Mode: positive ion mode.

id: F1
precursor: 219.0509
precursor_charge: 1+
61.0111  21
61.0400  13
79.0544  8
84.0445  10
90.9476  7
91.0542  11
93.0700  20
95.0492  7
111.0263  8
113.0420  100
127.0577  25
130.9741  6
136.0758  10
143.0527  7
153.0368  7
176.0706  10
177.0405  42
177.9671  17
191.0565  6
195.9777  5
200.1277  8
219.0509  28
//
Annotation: Candidate ion formulas, none certain: C9H15O2S2+ (score 0.18, explains 66%). Neutral losses: C2H2O to 177.0405. By mass alone: 84.0445 C4H6NO+. It comes off at 103 s.

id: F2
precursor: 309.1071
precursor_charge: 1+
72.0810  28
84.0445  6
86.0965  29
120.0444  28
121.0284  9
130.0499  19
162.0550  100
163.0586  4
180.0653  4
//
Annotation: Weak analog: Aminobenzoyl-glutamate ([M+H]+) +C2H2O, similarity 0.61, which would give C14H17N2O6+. Candidate ion formulas, none certain: C14H17N2O6+ (score 0.63, explains 92%). If right, neutral C14H16N2O6, [M+H]+. Under C14H17N2O6+: fragments: 162.0550 C9H8NO2+, 130.0499 C5H8NO3+, 121.0284 C7H5O2+, 120.0444 C7H6NO+, 86.0965 C5H12N+, 84.0445 C4H6NO+, 72.0810 C4H10N+. It comes off at 107 s.

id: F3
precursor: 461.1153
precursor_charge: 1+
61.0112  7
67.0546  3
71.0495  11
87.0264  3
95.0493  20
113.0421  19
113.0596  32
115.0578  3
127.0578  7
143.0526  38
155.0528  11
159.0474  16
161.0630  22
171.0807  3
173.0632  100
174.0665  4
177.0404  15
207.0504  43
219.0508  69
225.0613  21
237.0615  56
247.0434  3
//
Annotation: Candidate ion formulas, none certain: C17H25N4O7S2+ (score 0.10, explains 100%). By mass alone: 113.0596 C6H9O2+, 95.0493 C6H7O+, 71.0495 C4H7O+. It comes off at 109 s.

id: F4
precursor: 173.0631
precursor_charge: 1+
69.0702  8 C5H9+
76.0396  7
79.0544  9 C6H7+
85.0649  5 C5H9O+
86.0965  7
87.0264  25 C4H7S+
93.0699  17 C7H9+
97.0649  7 C6H9O+
100.0758  10
113.0420  100 C6H9S+
113.9637  6
121.0645  7 C8H9O+
126.0914  15
127.0576  41 C7H11S+
128.1070  5
130.0863  6
137.0601  6 C8H9O2+
146.0599  7
154.0862  8
155.0525  34 C8H11OS+
156.1020  11
173.0631  69 C8H13O2S+ precursor
//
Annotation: C8H13O2S+; most likely C8H12O2S as [M+H]+. No structure assigned. It comes off at 109 s.

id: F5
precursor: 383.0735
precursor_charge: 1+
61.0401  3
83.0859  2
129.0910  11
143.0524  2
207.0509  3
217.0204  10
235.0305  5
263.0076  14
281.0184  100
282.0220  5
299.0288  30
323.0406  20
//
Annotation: Candidate ion formulas, none certain: C16H19N2O5S2+ (score 0.26, explains 98%). By mass alone: 129.0910 C7H13O2+. It comes off at 109 s.

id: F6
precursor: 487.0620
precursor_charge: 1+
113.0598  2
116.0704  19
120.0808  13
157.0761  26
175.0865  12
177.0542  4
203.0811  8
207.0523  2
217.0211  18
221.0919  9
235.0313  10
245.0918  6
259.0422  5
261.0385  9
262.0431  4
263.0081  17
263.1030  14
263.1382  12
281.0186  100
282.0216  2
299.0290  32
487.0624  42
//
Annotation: Candidate ion formulas, none certain: C22H19N2O7S2+ (score 0.28, explains 100%); C21H15N2O12+ (score 0.17, explains 95%). By mass alone: 157.0761 C10H9N2+, 120.0808 C8H10N+, 116.0704 C5H10NO2+. It comes off at 111 s.

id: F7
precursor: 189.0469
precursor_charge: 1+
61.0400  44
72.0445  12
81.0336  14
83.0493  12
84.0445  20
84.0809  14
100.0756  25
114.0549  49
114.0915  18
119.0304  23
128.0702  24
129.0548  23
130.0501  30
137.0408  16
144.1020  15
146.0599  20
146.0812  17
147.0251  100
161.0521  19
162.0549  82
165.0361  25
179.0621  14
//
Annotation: Neutral losses: CO to 161.0521. By mass alone: 130.0501 C5H8NO3+, 129.0548 C6H9O3+, 114.0549 C5H8NO2+. It comes off at 111 s.

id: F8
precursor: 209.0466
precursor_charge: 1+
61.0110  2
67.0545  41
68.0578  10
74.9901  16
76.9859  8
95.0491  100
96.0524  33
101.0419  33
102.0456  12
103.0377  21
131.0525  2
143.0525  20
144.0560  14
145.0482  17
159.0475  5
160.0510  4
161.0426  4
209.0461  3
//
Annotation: By mass alone: 95.0491 C6H7O+, 67.0545 C5H7+. It comes off at 112 s.

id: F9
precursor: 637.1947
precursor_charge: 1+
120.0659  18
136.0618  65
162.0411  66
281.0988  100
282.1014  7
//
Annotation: By mass alone: 162.0411 C6H4N5O+, 136.0618 C5H6N5+, 120.0659 C4H10NO3+. Often a marker: 136.0618 (protonated adenine); isomers are possible. It comes off at 113 s.

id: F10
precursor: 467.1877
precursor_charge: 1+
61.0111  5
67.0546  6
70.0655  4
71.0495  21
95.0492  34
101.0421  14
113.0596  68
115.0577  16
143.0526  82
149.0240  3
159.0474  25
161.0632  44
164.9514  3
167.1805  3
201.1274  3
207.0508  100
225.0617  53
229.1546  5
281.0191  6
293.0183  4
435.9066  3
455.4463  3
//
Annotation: Ion formula probably C21H32NaO10+. Another ion of the same compound would help confirm this. It comes off at 115 s.

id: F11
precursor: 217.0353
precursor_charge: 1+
69.0702  4
91.0542  13 C7H7+
97.0106  2
111.0263  3
119.0492  6 C8H7O+
120.0570  2
125.0419  14 C7H9S+
135.0263  3
143.0703  7
153.0369  100 C8H9OS+
154.0402  4
176.0706  2
//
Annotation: Ion formula probably C9H13O2S2+. It comes off at 117 s.

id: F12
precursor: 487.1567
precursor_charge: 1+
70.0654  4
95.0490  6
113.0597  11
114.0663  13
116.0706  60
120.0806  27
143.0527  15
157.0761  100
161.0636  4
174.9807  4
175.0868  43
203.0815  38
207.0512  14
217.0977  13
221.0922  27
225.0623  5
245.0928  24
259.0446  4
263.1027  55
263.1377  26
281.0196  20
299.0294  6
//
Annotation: Candidate ion formulas, none certain: C21H23N6O8+ (score 0.14, explains 91%). By mass alone: 157.0761 C10H9N2+, 120.0806 C8H10N+, 116.0706 C5H10NO2+, 114.0663 C4H8N3O+, 113.0597 C6H9O2+, 95.0490 C6H7O+. Often a marker: 120.0806 (phenylalanine immonium); isomers are possible. It comes off at 118 s.

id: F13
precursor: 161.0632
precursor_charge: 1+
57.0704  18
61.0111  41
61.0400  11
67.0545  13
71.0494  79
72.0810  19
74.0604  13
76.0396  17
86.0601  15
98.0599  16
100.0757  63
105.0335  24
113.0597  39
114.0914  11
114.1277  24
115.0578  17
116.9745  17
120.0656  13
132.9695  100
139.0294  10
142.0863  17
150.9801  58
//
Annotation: C7H13O2S+; most likely C7H12O2S as [M+H]+. No structure assigned. Some main peaks are unassigned, so the spectrum may be mixed. It comes off at 119 s.

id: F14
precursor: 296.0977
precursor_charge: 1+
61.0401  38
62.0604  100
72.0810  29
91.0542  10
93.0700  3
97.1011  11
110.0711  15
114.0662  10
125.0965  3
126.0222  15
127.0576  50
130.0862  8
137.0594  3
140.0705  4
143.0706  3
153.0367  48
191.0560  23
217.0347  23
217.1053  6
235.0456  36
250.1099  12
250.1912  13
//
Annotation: Candidate ion formulas, none certain: C11H22NO4S2+ (score 0.11, explains 78%). By mass alone: 130.0862 C6H12NO2+, 114.0662 C4H8N3O+, 110.0711 C5H8N3+, 91.0542 C7H7+, 72.0810 C4H10N+, 62.0604 C2H8NO+. It comes off at 120 s.

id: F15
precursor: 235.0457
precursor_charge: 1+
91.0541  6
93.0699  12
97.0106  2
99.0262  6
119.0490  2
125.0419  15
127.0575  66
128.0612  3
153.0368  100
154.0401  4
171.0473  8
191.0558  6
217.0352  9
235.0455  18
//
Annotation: Candidate ion formulas, none certain: C9H15O3S2+ (score 0.74, explains 93%). Under C9H15O3S2+: fragment formulas: 217.0352 C9H13O2S2+, 191.0558 C8H15OS2+, 171.0473 C8H11O2S+, 153.0368 C8H9OS+, 127.0575 C7H11S+, 125.0419 C7H9S+, 99.0262 C5H7S+, 93.0699 C7H9+, 91.0541 C7H7+. It comes off at 120 s.

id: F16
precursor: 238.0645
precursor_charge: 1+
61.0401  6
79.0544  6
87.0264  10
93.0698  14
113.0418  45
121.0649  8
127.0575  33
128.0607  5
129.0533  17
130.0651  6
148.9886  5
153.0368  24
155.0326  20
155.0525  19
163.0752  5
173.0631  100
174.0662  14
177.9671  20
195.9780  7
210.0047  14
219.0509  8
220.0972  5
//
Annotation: By mass alone: 130.0651 C9H8N+, 121.0649 C8H9O+, 93.0698 C7H9+, 79.0544 C6H7+. It comes off at 121 s.

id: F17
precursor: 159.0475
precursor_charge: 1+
55.0547  7 C4H7+
56.9652  9
57.0703  6 C4H9+
65.0389  11 C5H5+
67.0546  63 C5H7+
68.0498  8
70.0654  8
72.0810  7
83.0492  36 C5H7O+
86.0601  5
98.0600  16
98.9865  13
100.0757  18
111.0440  28 C6H7O2+
112.0757  10
113.0419  100 C6H9S+
113.9637  8
114.0913  5
116.0706  9
116.9971  20
135.0076  31
142.0864  6
//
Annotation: Ion formula probably C7H11O2S+. It comes off at 125 s.

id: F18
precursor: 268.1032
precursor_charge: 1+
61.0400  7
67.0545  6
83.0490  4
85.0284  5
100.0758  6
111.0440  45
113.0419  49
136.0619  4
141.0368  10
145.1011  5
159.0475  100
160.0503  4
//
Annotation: Ion formula probably C10H14N5O4+. The call may need more than this one scan. Some main peaks are unassigned, so the spectrum may be mixed. It comes off at 127 s.

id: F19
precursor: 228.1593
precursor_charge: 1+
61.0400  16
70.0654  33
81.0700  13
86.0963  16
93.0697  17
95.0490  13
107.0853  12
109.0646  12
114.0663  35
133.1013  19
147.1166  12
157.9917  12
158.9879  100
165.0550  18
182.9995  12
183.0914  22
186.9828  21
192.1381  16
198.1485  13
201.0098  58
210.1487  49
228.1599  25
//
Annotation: Ion formula C12H22NO3+; adduct and structure open. This scan alone may not settle the call. It comes off at 133 s.

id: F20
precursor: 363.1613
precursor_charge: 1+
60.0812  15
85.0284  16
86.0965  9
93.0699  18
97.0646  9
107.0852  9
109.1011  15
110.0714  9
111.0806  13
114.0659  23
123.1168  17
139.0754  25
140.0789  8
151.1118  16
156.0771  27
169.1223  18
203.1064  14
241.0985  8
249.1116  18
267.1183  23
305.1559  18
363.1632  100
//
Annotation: By mass alone: 169.1223 C10H17O2+, 151.1118 C10H15O+, 123.1168 C9H15+, 114.0659 C4H8N3O+, 111.0806 C7H11O+, 110.0714 C5H8N3+, 109.1011 C8H13+, 107.0852 C8H11+, 97.0646 C6H9O+, 93.0699 C7H9+, 86.0965 C5H12N+, 85.0284 C4H5O2+, 60.0812 C3H10N+. Often a marker: 110.0714 (histidine immonium), 86.0965 (leucine or isoleucine immonium), 85.0284 (the acylcarnitine marker); isomers are possible. It comes off at 135 s.

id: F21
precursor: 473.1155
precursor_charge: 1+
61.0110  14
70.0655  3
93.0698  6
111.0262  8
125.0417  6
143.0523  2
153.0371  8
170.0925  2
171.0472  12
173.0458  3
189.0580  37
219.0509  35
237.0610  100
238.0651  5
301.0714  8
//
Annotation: Possibly a dimer of the ion at 237.0610. Candidate ion formulas, none certain: C18H25N4O7S2+ (score 0.10, explains 100%). By mass alone: 93.0698 C7H9+. It comes off at 138 s.

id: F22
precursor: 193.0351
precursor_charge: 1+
61.0110  5 C2H5S+
67.0545  8 C5H7+
71.0494  100 C4H7O+
78.9672  3
85.0107  13 C4H5S+
85.0284  3
95.0491  7 C6H7O+
99.0263  14 C5H7S+
101.0055  3
105.0335  51 C7H5O+
111.0438  2
113.0596  100 C6H9O2+
114.0628  3
118.9984  5 C4H7S2+
127.0211  20 C6H7OS+
133.0648  4
133.1010  5
145.0318  13 C6H9O2S+
146.0600  96
147.0634  16
174.0550  6
193.0351  51 C7H13O2S2+ precursor
//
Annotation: Ion formula probably C7H13O2S2+. It comes off at 139 s.

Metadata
Species: Homo sapiens
Instrument: Q Exactive
Study design: Urine from children with or without type 1 diabetes and with normal weight or overweight was profiled by untargeted LC-MS/MS. The dataset served as a test set for Ion Identity Molecular Networking. Solvent blanks were included.
Run details: method: C18 RP-UHPLC, positive mode, Q Exactive; clinical group: no diabetes, overweight; material: urine
Data set: IIN - Seed Urine Data
